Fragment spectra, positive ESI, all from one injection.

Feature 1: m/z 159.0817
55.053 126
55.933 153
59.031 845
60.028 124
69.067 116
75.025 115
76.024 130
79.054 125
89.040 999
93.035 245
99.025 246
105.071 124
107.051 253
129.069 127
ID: By mass alone: 79.054 C6H7+. tR 1384 s.

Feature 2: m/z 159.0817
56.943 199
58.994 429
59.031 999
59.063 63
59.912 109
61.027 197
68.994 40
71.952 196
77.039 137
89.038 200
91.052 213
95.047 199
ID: By mass alone: 89.038 C7H5+, 77.039 C6H5+. tR 1384 s.

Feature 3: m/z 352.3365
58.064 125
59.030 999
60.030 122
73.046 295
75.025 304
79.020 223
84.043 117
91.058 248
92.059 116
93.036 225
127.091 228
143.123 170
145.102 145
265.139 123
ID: By mass alone: 84.043 C4H6NO+, 58.064 C3H8N+. tR 1386 s.

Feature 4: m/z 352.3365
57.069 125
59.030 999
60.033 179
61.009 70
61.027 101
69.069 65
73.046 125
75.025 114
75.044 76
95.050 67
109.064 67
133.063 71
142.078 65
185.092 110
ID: By mass alone: 75.044 C3H7O2+, 69.069 C5H9+, 57.069 C4H9+. tR 1387 s.

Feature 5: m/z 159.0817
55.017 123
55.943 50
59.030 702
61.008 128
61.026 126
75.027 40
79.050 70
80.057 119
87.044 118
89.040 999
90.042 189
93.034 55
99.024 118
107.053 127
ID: By mass alone: 55.017 C3H3O+. tR 1389 s.

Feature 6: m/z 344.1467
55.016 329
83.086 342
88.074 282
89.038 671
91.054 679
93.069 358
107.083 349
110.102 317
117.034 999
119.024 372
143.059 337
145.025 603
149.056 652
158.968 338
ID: Peaks explained: 93.069 C7H9+, 91.054 C7H7+, 89.038 C7H5+. Ion formula C19H22NO5+; adduct and structure open. tR 1390 s.

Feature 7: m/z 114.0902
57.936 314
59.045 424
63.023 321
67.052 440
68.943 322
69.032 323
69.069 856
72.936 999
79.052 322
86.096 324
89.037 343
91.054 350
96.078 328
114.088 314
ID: Ion C6H12NO+, likely [M+H]+ of C6H11NO; structure open. Some main peaks are unassigned, so the spectrum may be mixed. tR 1391 s.

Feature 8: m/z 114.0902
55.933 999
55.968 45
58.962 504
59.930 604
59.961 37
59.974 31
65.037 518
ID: Tentative composition C6H12NO+. Some main peaks are unassigned, so the spectrum may be mixed. tR 1392 s.

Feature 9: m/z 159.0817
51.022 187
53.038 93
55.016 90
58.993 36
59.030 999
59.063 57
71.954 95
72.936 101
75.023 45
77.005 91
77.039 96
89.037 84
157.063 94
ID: By mass alone: 53.038 C4H5+. tR 1394 s.

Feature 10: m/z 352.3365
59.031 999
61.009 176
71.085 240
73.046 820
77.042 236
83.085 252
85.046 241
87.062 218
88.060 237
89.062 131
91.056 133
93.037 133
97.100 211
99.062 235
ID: By mass alone: 97.100 C7H13+, 83.085 C6H11+, 71.085 C5H11+. tR 1395 s.

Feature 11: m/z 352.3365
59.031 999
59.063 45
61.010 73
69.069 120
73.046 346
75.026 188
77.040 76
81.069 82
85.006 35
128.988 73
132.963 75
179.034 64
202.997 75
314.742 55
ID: By mass alone: 81.069 C6H9+, 69.069 C5H9+. tR 1395 s.

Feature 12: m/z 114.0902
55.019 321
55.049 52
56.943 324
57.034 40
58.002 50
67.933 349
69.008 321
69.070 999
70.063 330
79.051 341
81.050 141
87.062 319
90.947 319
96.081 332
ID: Ion C6H12NO+, likely [M+H]+ of C6H11NO; structure open. tR 1396 s.

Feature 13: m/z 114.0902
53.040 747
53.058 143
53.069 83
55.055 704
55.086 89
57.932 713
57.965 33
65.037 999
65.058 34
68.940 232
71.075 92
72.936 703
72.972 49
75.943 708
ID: Ion formula C6H12NO+; adduct and structure open. Some main peaks are unassigned, so the spectrum may be mixed. tR 1397 s.

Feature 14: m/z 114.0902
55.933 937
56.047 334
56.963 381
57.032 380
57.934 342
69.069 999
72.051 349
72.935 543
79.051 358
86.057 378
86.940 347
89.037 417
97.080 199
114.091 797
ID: Tentative composition C6H12NO+. Some main peaks are unassigned, so the spectrum may be mixed. tR 1401 s.

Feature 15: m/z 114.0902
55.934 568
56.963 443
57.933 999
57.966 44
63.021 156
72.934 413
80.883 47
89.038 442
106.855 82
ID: Tentative composition C6H12NO+. A better scan would help confirm this. Some main peaks are unassigned, so the spectrum may be mixed. tR 1401 s.

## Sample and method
Species: Brachypodium distachyon
Instrument: 6520 Quadrupole Time-of-Flight LC/MS
Preparation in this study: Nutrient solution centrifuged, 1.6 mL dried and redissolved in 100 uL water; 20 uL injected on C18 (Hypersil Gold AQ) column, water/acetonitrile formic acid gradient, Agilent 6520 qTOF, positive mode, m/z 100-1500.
Strain: Bd21 and SBW25
Material: plant growth solution
Title: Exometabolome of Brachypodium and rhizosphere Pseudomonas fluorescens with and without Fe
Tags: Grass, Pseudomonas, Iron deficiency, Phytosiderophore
